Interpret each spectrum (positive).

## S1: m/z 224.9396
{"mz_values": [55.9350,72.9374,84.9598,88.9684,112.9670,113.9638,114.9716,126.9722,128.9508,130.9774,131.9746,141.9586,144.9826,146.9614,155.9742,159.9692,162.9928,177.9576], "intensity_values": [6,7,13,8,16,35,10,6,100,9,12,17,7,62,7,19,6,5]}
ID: Likely inorganic or metal-containing ion. It comes off at 22 s.

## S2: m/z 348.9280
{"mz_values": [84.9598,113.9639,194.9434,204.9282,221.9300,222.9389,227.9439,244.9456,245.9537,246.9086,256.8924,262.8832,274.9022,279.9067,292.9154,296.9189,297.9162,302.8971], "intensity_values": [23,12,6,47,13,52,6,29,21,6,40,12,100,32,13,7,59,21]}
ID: Likely inorganic or metal-containing ion. It comes off at 23 s.

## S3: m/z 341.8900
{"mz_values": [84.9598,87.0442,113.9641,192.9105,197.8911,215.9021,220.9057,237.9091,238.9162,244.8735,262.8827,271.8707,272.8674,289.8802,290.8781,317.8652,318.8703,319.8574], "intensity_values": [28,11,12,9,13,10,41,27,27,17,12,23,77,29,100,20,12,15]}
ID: Likely inorganic or metal-containing ion. It comes off at 23 s.

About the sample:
Source given for the study: environmental samples
MS platform: Q Exactive
Preparation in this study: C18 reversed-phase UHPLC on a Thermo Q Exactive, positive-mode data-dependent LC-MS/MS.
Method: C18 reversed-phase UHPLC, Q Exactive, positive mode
Title: EMP 500 Metabolomics
MassIVE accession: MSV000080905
